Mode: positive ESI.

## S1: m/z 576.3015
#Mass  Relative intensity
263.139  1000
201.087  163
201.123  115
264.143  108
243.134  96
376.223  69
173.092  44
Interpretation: Likely formula C28H41N5O8 ([M+H]+, ion C28H42N5O8+). Elutes at 206 s.
Assigned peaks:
376.223: C20H30N3O4+
263.139: C14H19N2O3+
243.134: C11H19N2O4+
201.087: C8H13N2O4+
173.092: C7H13N2O3+
Candidates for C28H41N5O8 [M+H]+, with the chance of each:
CCC(C)C(NC(=O)C(C)(C)NC(=O)C(N)CC(=O)O)C(=O)N1CCCC1C(=O)NC(Cc1ccccc1)C(=O)O (in silico): 14%
other: 86%

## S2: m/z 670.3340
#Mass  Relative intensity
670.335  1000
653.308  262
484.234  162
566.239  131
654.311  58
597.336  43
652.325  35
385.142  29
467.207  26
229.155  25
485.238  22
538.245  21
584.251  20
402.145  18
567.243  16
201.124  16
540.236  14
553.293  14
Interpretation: Losses from the precursor: NH3 to 653.308, H2O to 652.325. No confident formula. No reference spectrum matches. Elutes at 209 s.

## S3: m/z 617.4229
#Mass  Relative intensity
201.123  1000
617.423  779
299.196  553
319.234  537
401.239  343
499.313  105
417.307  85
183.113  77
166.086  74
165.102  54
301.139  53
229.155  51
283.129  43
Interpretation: [M+H]+ of C29H56N6O8; a weak lead is CCCCCC(=O)N(O)CCCCCNC(=O)CCC(=O)N(O)CCCCCNC(=O)CCC(=O)N(O)CCCCCN or something close to it. Likely class: Fatty Acyls. Elutes at 209 s.
Assigned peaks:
617.423: C29H57N6O8+ (precursor)
499.313: C24H43N4O7+
417.307: C20H41N4O5+
401.239: C18H33N4O6+
319.234: C14H31N4O4+
301.139: C13H21N2O6+
283.129: C13H19N2O5+
229.155: C11H21N2O3+
183.113: C9H15N2O2+
166.086: C9H12NO2+
165.102: C9H13N2O+
Candidates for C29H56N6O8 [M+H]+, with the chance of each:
CCCCCC(=O)N(O)CCCCCNC(=O)CCC(=O)N(O)CCCCCNC(=O)CCC(=O)N(O)CCCCCN: 18%
other: 82%

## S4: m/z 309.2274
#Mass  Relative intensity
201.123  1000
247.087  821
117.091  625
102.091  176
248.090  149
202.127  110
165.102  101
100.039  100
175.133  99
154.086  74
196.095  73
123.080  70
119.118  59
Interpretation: Ion formula C15H33O6+; adduct and structure open. A better scan would help confirm this. Some main peaks are unassigned, so the spectrum may be mixed. Elutes at 210 s.

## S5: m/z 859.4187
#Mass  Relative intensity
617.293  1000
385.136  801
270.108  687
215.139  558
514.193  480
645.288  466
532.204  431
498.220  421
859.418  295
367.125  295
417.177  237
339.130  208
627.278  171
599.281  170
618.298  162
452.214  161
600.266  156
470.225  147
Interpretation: Best ion formula, uncertain: C40H59N8O13+. Elutes at 211 s.
Assigned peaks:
859.418: C40H59N8O13+ (precursor)
270.108: C11H16N3O5+
215.139: C10H19N2O3+

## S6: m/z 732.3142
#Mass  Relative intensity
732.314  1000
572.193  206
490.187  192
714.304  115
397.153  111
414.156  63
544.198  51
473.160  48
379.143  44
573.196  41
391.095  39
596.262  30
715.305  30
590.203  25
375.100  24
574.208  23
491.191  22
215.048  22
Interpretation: Losses from the precursor: H2O to 714.304. No confident formula. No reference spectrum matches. Elutes at 212 s.

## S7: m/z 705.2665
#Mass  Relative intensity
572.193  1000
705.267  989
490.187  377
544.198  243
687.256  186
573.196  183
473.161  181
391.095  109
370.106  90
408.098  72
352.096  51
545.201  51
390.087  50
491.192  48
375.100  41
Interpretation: Losses from the precursor: H2O to 687.256. Tentative formulas, best first: C34H42FN2O13+, score 0.71; C37H41N2O12+, score 0.16; C34H45N2O12S+, score 0.10. Top candidate: [M+H]+ of C34H41FN2O13. Assuming C34H42FN2O13+: fragment formulas: 687.256 C34H40FN2O12+, 473.161 C25H26FO8+, 391.095 C18H16FN2O7+, 375.100 C18H16FN2O6+. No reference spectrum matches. Elutes at 212 s.

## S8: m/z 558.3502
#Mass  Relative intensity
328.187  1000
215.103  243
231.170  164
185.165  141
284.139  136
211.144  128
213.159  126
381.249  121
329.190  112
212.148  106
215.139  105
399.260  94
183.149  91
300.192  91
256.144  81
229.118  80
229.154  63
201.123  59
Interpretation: Best ion formula, uncertain: C26H48N5O8+. Elutes at 215 s.
Assigned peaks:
399.260: C19H35N4O5+
328.187: C15H26N3O5+
300.192: C14H26N3O4+
284.139: C16H18N3O2+
256.144: C15H18N3O+
231.170: C11H23N2O3+
229.154: C11H21N2O3+
229.118: C10H17N2O4+
215.139: C10H19N2O3+
215.103: C9H15N2O4+
213.159: C11H21N2O2+
211.144: C11H19N2O2+
185.165: C10H21N2O+
183.149: C10H19N2O+

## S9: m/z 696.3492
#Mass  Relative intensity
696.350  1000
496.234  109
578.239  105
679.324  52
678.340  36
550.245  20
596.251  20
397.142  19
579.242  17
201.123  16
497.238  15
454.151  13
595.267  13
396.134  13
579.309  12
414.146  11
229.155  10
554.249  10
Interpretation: Losses from the precursor: NH3 to 679.324, H2O to 678.340. No confident formula. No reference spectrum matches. Elutes at 217 s.

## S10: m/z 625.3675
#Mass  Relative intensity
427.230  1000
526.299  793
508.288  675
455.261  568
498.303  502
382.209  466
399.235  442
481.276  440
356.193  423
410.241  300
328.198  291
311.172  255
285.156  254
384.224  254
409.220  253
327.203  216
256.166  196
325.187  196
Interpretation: No confident formula. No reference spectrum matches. Elutes at 224 s.

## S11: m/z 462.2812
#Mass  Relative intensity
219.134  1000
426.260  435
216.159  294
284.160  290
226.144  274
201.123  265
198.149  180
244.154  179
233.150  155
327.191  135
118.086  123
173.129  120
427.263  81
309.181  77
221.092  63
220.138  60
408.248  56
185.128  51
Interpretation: Losses from the precursor: 2 H2O to 426.260. Low-mass fragments fit 173.129 C8H17N2O2+, 118.086 C5H12NO2+. Tentative formulas, best first: C21H40N3O8+, score 0.12. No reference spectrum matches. Elutes at 225 s.

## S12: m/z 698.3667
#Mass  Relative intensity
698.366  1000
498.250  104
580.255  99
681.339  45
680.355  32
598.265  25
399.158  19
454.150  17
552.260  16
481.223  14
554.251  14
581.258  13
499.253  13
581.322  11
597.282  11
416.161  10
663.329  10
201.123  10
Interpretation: Losses from the precursor: NH3 to 681.339, H2O to 680.355. Tentative formulas, best first: C37H52N3O10+, score 0.42; C32H57N3NaO10S+, score 0.26. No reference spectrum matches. Elutes at 233 s.

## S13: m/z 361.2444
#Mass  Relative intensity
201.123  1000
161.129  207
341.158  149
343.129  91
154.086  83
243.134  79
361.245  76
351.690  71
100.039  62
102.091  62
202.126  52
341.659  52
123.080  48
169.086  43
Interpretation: [M+H]+ of C16H32N4O5; a weak lead is CC(=O)N(O)CCCCCNC(=O)CCC(=O)N(O)CCCCCN or something close to it. Likely class: Fatty Acyls. Elutes at 235 s.
Assigned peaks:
361.245: C16H33N4O5+ (precursor)
243.134: C11H19N2O4+
169.086: C9H13O3+
161.129: C7H17N2O2+
154.086: C8H12NO2+
123.080: C8H11O+
102.091: C5H12NO+
100.039: C4H6NO2+
Candidates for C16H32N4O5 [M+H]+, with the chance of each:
CC(=O)N(O)CCCCCNC(=O)CCC(=O)N(O)CCCCCN: 41%
other: 59%

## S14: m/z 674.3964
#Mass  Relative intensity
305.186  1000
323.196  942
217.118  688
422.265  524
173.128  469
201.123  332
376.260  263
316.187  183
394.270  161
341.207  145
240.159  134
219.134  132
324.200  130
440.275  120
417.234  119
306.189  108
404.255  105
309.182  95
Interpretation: Likely formula C31H55N5O11 ([M+H]+, ion C31H56N5O11+). Elutes at 240 s.
Assigned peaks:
440.275: C22H38N3O6+
422.265: C22H36N3O5+
404.255: C22H34N3O4+
394.270: C21H36N3O4+
376.260: C21H34N3O3+
341.207: C17H29N2O5+
323.196: C17H27N2O4+
316.187: C14H26N3O5+
309.182: C16H25N2O4+
305.186: C17H25N2O3+
240.159: C13H22NO3+
219.134: C9H19N2O4+
217.118: C9H17N2O4+
173.128: C8H17N2O2+

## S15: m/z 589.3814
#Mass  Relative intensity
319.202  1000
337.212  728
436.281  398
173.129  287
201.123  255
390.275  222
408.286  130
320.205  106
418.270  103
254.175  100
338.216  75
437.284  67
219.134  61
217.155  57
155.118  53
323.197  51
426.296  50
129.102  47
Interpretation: Low-mass fragments fit 173.129 C8H17N2O2+, 155.118 C8H15N2O+. No confident formula. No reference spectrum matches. Elutes at 241 s.

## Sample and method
Source: Streptomyces sp.
Mass spectrometer: Q Exactive
Preparation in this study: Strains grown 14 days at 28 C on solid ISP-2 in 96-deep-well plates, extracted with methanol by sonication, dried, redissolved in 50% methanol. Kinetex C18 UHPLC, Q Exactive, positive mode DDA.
Medium: ISP-2 agar
Method: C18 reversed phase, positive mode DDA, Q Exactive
Material: culture extract
Time: 14 days
Extract: methanol
Dataset: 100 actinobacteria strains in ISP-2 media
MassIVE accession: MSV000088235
